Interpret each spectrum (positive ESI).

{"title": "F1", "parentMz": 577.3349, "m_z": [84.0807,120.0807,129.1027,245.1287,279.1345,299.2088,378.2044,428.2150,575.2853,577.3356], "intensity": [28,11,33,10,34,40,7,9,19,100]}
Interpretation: C28H45N6O7+; most likely C28H44N6O7 as [M+H]+. No structure assigned. Retention 1.3 min.
Annotated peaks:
84.0807: C5H10N+
120.0807: C8H10N+
129.1027: C6H13N2O+
245.1287: C14H17N2O2+
378.2044: C21H30O6+•
428.2150: C18H30N5O7+ (C10H15N lost)
577.3356: C28H45N6O7+ (precursor)

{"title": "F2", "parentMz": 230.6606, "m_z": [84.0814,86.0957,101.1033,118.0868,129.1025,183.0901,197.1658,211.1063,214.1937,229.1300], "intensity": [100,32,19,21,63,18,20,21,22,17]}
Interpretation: Unassigned. Retention 1.3 min.

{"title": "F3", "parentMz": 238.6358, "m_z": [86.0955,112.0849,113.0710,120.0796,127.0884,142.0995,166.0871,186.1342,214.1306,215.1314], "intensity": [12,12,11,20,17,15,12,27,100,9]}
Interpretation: Not annotated. Retention 1.3 min.

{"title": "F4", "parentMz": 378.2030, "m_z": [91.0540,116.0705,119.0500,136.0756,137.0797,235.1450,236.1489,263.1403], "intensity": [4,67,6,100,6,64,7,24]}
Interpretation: [M+H]+ of C19H27N3O5; probably Tyr-Val-Pro, CC(C)C(NC(=O)C(N)Cc1ccc(O)cc1)C(=O)N1CCCC1C(=O)O or a near isomer. Likely class: Carboxylic acids and derivatives. Retention 1.3 min.
Ranked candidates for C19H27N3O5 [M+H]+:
78% Tyr-Val-Pro, CC(C)C(NC(=O)C(N)Cc1ccc(O)cc1)C(=O)N1CCCC1C(=O)O
22% something else
Annotated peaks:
91.0540: C7H7+
116.0705: C5H10NO2+
119.0500: C8H7O+
136.0756: C8H10NO+
235.1450: C13H19N2O2+ (C6H9NO3 lost)

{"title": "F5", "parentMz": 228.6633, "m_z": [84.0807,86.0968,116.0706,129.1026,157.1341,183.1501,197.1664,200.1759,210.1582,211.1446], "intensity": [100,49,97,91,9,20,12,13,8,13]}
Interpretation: No annotation. Retention 1.3 min.

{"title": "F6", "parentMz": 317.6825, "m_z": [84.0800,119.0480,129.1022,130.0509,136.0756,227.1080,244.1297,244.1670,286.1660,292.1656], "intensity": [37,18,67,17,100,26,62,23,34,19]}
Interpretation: Unknown. Retention 1.4 min.

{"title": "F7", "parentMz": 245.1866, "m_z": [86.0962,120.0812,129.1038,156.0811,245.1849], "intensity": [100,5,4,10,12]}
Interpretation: [M+H]+ of C12H24N2O3; probably Leucylleucine, CC(C)CC(N)C(=O)NC(CC(C)C)C(=O)O or a near isomer. Likely class: Carboxylic acids and derivatives. Retention 1.4 min.
Annotated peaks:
86.0962: C5H12N+ (C7H13NO3 lost)
120.0812: C8H10N+ (C4H15NO3 lost)
245.1849: C12H25N2O3+ (precursor)

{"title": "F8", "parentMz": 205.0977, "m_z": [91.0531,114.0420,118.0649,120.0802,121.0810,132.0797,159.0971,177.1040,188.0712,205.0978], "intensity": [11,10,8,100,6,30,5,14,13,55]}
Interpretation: C11H13N2O2+; most likely C11H12N2O2 as [M+H]+. No structure assigned. This scan alone may not settle the call. Retention 1.4 min.
Ranked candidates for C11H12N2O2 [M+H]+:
38% O=C1CNC(=O)C(Cc2ccccc2)N1
3% 5-benzyl-1,3-diazinane-4,6-dione, O=C1NCNC(=O)C1Cc1ccccc1
59% something else
Annotated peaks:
118.0649: C8H8N+ (C3H5NO2 lost)
120.0802: C8H10N+ (C3H3NO2 lost)
188.0712: C11H10NO2+ (NH3 lost)
205.0978: C11H13N2O2+ (precursor)

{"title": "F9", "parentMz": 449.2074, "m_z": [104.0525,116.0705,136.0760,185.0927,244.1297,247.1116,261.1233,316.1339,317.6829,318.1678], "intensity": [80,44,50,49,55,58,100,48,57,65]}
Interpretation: Best ion formula, uncertain: C18H33N4O7S+. This scan alone may not settle the call. Retention 1.5 min.
Ranked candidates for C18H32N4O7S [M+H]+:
24% CSCCC(NC(=O)C(NC(=O)C(N)C(C)O)C(C)O)C(=O)N1CCCC1C(=O)O
76% something else
Annotated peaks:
104.0525: C4H10NS+
116.0705: C5H10NO2+
136.0760: C8H10NO+
185.0927: C8H13N2O3+
244.1297: C10H18N3O4+
247.1116: C10H19N2O3S+
316.1339: C15H24O5S+•

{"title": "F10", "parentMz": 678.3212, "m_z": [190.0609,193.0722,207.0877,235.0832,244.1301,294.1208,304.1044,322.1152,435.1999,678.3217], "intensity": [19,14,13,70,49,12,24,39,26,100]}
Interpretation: Best ion formula, uncertain: C29H44N9O10+. Retention 1.5 min.
Annotated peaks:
190.0609: C9H8N3O2+
193.0722: C8H9N4O2+
207.0877: C9H11N4O2+
235.0832: C10H11N4O3+
294.1208: C13H12N9+
678.3217: C29H44N9O10+ (precursor)

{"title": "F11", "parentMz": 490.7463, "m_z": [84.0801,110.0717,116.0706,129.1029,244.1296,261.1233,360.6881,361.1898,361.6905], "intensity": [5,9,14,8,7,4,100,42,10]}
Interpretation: Fragments with one fitting formula: 116.0706 C5H10NO2+, 110.0717 C5H8N3+. Retention 1.5 min.

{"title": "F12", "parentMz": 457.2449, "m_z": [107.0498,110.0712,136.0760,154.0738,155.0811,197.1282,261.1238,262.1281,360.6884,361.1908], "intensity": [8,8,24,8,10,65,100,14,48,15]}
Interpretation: Tentatively Mabetailiamide, CC(C)C1NC(=O)C2CCCN2C(=O)C(Cc2ccc(O)cc2)NC(=O)C2CCCN2C1=O or a related isomer (C24H32N4O5, [M+H]+). Likely class: Carboxylic acids and derivatives. Retention 1.5 min.
Ranked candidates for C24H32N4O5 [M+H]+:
55% Mabetailiamide, CC(C)C1NC(=O)C2CCCN2C(=O)C(Cc2ccc(O)cc2)NC(=O)C2CCCN2C1=O
45% something else
Annotated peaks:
107.0498: C7H7O+
110.0712: C5H8N3+
136.0760: C8H10NO+
155.0811: C7H11N2O2+
197.1282: C10H17N2O2+
261.1238: C14H17N2O3+ (C10H16N2O2 lost)
361.1908: C23H25N2O2+ (CH8N2O3 lost)

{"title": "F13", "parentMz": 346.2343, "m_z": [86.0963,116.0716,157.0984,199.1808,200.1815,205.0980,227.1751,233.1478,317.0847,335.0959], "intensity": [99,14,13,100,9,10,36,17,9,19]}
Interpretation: C16H32N3O5+; most likely C16H31N3O5 as [M+H]+. No structure assigned. This scan alone may not settle the call. Retention 1.5 min.
Annotated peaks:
86.0963: C5H12N+
199.1808: C11H23N2O+ (C5H9NO4 lost)
227.1751: C12H23N2O2+ (C4H9NO3 lost)

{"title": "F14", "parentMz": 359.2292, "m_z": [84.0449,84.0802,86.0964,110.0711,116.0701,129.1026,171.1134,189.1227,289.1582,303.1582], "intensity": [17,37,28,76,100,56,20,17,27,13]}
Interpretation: Best ion formula, uncertain: C16H31N4O5+. This ion alone may not settle the call. Retention 1.6 min.
Annotated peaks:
84.0449: C4H6NO+
84.0802: C5H10N+
86.0964: C5H12N+
110.0711: C5H8N3+
116.0701: C5H10NO2+
129.1026: C6H13N2O+
171.1134: C8H15N2O2+ (C8H16N2O3 lost)
189.1227: C8H17N2O3+ (C8H14N2O2 lost)

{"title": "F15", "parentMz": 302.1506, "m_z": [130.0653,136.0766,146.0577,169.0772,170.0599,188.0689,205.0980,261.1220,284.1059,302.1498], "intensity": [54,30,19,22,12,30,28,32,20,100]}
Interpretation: Best ion formula, uncertain: C16H20N3O3+. This scan alone may not settle the call. Retention 1.6 min.

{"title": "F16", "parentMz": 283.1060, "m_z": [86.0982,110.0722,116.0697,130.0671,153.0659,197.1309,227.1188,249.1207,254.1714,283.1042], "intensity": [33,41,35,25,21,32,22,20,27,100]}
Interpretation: Composition C14H16N2NaO3+; not identified further. This ion alone may not settle the call. Retention 1.6 min.

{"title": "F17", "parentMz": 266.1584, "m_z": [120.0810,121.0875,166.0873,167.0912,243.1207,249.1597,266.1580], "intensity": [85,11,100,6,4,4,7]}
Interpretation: Best ion formula, uncertain: C14H21N2O3+. The selected precursor is its M+1 isotope peak. Retention 1.6 min.

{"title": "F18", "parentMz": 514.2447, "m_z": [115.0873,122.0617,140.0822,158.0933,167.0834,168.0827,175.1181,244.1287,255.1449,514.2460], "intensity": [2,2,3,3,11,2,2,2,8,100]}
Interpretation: C21H36N7O6S+; most likely C21H35N7O6S as [M+H]+. No structure assigned. This scan alone may not settle the call. Retention 1.7 min.
Annotated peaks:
115.0873: C5H11N2O+
140.0822: C6H10N3O+
158.0933: C6H12N3O2+
175.1181: C6H15N4O2+
244.1287: C10H18N3O4+
255.1449: C11H19N4O3+
514.2460: C21H36N7O6S+ (precursor)

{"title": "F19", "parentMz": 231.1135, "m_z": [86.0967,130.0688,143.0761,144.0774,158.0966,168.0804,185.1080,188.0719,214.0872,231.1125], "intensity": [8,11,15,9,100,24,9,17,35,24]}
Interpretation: [M+H]+ of C13H14N2O2, probably Tetrahydroharman-3-carboxylic acid, CC1NC(C(=O)O)Cc2c1[nH]c1ccccc21. Likely class: Harmala alkaloids. This scan alone may not settle the call. Retention 1.7 min.
Ranked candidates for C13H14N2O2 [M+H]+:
77% Tetrahydroharman-3-carboxylic acid, CC1NC(C(=O)O)Cc2c1[nH]c1ccccc21
23% something else
Annotated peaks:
158.0966: C11H12N+ (C2H3NO2 lost)
168.0804: C12H10N+ (CH5NO2 lost)
185.1080: C12H13N2+ (CH2O2 lost)
231.1125: C13H15N2O2+ (precursor)

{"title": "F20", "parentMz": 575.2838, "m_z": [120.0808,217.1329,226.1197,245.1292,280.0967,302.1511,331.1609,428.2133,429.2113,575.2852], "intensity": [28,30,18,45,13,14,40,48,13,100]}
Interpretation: [M+H]+ of C27H38N6O8; probably NC(=O)CCC(NC(=O)C1CCCN1C(=O)C1CCCN1C(=O)C(N)Cc1ccccc1)C(=O)NC(CO)C(=O)O or a near isomer. Likely class: Polypeptides. Retention 1.7 min.
Ranked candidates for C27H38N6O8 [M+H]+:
74% NC(=O)CCC(NC(=O)C1CCCN1C(=O)C1CCCN1C(=O)C(N)Cc1ccccc1)C(=O)NC(CO)C(=O)O
26% something else
Annotated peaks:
120.0808: C8H10N+
217.1329: C13H17N2O+
226.1197: C12H18O4+•
245.1292: C14H17N2O2+
280.0967: C17H14NO3+
302.1511: C18H22O4+•
331.1609: C13H23N4O6+
428.2133: C18H30N5O7+ (C9H9NO lost)
429.2113: C19H31N3O8+•
575.2852: C27H39N6O8+ (precursor)

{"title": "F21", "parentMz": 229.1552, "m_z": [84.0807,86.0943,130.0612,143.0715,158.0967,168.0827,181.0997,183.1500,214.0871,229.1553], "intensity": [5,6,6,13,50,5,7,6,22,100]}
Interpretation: Best ion formula, uncertain: C11H21N2O3+. This scan alone may not settle the call. Retention 1.7 min.
Annotated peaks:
84.0807: C5H10N+ (C6H11NO3 lost)
158.0967: C11H12N+ (H9NO3 lost)
183.1500: C10H19N2O+ (CH2O2 lost)
229.1553: C11H21N2O3+ (precursor)

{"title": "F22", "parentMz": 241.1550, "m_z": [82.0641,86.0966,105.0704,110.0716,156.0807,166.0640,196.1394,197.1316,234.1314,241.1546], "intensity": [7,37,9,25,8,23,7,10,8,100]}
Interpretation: Best ion formula, uncertain: C12H21N2O3+. Retention 1.7 min.

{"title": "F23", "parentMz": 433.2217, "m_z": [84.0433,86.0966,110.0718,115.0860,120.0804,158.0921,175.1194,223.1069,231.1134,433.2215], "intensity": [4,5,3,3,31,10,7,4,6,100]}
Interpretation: Best ion formula, uncertain: C20H29N6O5+. This scan alone may not settle the call. Retention 1.7 min.
Ranked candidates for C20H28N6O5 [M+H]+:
20% PyroGlu-Phe-Arg, NC(N)=NCCCC(NC(=O)C(Cc1ccccc1)NC(=O)C1CCC(=O)N1)C(=O)O
80% something else
Annotated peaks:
86.0966: C5H12N+
110.0718: C5H8N3+
115.0860: C5H11N2O+
120.0804: C8H10N+
158.0921: C6H12N3O2+
175.1194: C6H15N4O2+
223.1069: C11H15N2O3+
231.1134: C13H15N2O2+
433.2215: C20H29N6O5+ (precursor)

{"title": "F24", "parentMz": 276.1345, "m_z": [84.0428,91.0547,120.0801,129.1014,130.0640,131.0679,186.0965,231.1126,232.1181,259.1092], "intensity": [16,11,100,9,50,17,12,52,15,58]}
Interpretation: Composition C14H18N3O3+; not identified further. Likely class: Carboxylic acids and derivatives. This scan alone may not settle the call. Retention 1.7 min.
Ranked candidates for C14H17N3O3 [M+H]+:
30% Cyclo(S-Phe-S-Gln), NC(=O)CCC1NC(=O)C(Cc2ccccc2)NC1=O
70% something else
Annotated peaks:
91.0547: C7H7+ (C7H11N3O3 lost)
120.0801: C8H10N+ (C6H8N2O3 lost)
129.1014: C6H13N2O+ (C8H5NO2 lost)
231.1126: C13H15N2O2+ (CH3NO lost)

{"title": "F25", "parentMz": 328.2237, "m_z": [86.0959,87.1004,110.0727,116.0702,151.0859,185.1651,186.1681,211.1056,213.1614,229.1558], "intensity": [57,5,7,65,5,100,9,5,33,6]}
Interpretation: Tentatively Ile-Val-Pro, CCC(C)C(N)C(=O)NC(C(=O)N1CCCC1C(=O)O)C(C)C or a related isomer (C16H29N3O4, [M+H]+). Likely class: Carboxylic acids and derivatives. Retention 1.7 min.
Ranked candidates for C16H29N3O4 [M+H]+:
29% Val-Leu-Pro, CC(C)CC(NC(=O)C(N)C(C)C)C(=O)N1CCCC1C(=O)O
14% Val-Ile-Pro, CCC(C)C(NC(=O)C(N)C(C)C)C(=O)N1CCCC1C(=O)O
6% Ile-Val-Pro, CCC(C)C(N)C(=O)NC(C(=O)N1CCCC1C(=O)O)C(C)C
5% Leu-Val-Pro, CC(C)CC(N)C(=O)NC(C(=O)N1CCCC1C(=O)O)C(C)C
46% something else
Annotated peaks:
86.0959: C5H12N+
116.0702: C5H10NO2+
151.0859: C8H11N2O+ (C8H19NO3 lost)
185.1651: C10H21N2O+ (C6H9NO3 lost)

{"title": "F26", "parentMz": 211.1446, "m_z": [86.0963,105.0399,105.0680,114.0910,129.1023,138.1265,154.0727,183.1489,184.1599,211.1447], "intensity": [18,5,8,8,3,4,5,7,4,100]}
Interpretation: Tentatively Cyclo(proline-leucine), CC(C)CC1NC(=O)C2CCCN2C1=O or a related isomer (C11H18N2O2, [M+H]+). Retention 1.7 min.

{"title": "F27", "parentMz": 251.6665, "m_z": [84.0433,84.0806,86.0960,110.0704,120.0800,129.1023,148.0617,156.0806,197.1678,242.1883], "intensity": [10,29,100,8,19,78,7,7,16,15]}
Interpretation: No confident match or formula. Retention 1.8 min.

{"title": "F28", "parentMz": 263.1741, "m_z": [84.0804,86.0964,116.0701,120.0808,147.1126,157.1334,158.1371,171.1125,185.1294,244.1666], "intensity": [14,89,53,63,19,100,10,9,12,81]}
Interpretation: Fragments with one fitting formula: 171.1125 C8H15N2O2+, 157.1334 C8H17N2O+, 147.1126 C6H15N2O2+, 120.0808 C8H10N+, 116.0701 C5H10NO2+, 86.0964 C5H12N+, 84.0804 C5H10N+. Commonly read as 120.0808 (phenylalanine immonium), 86.0964 (leucine or isoleucine immonium), though other structures fit. Retention 1.8 min.

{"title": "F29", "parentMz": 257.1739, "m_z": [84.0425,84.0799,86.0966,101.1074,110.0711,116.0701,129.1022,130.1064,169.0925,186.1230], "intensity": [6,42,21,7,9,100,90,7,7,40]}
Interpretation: Fragments with one fitting formula: 110.0711 C5H8N3+, 101.1074 C5H13N2+, 86.0966 C5H12N+. Commonly read as 86.0966 (leucine or isoleucine immonium), though other structures fit. Retention 1.8 min.

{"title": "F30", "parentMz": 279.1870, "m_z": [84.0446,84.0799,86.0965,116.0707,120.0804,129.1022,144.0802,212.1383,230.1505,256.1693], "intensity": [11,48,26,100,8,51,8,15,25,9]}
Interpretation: Fragments with one fitting formula: 120.0804 C8H10N+, 86.0965 C5H12N+. Commonly read as 86.0965 (leucine or isoleucine immonium), though other structures fit. Retention 1.8 min.

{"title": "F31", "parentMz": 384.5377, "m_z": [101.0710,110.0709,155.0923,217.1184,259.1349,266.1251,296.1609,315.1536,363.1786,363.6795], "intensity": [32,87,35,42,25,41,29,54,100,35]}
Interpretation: Fragments with one fitting formula: 155.0923 C6H11N4O+, 110.0709 C5H8N3+, 101.0710 C4H9N2O+. Commonly read as 110.0709 (histidine immonium), though other structures fit. Retention 1.8 min.

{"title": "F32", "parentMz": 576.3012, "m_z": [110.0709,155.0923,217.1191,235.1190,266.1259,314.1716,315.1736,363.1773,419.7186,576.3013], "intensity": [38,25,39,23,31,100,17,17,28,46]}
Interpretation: Fragments with one fitting formula: 155.0923 C6H11N4O+, 110.0709 C5H8N3+. Commonly read as 110.0709 (histidine immonium), though other structures fit. Retention 1.8 min.

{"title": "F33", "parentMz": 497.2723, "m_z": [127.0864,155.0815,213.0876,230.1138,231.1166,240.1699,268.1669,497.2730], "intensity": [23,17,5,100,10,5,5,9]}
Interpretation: Tentatively CCC(C)C(NC(=O)C1CCCN1C(=O)CN)C(=O)N1CCCC1C(=O)NC(CC(N)=O)C(=O)O or a related isomer (C22H36N6O7, [M+H]+). Likely class: Polypeptides. Retention 1.8 min.
Ranked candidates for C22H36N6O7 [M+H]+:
30% CCC(C)C(NC(=O)C1CCCN1C(=O)CN)C(=O)N1CCCC1C(=O)NC(CC(N)=O)C(=O)O
10% CC(C)CC(NC(=O)C1CCCN1C(=O)CN)C(=O)N1CCCC1C(=O)NC(CC(N)=O)C(=O)O (in silico)
60% something else
Annotated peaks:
127.0864: C6H11N2O+
155.0815: C7H11N2O2+
230.1138: C9H16N3O4+
240.1699: C12H22N3O2+
497.2730: C22H37N6O7+ (precursor)

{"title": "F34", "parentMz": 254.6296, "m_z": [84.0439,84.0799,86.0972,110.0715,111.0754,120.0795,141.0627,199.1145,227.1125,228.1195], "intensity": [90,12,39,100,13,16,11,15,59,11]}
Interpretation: Unknown. Retention 1.9 min.

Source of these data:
Species named by the depositors: Escherichia coli
MS platform: maXis 4G
Preparation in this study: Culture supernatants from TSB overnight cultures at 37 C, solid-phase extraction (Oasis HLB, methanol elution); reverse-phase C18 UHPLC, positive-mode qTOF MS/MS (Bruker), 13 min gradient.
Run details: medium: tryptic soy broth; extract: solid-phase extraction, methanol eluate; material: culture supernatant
Project: AMG Bloom Attack
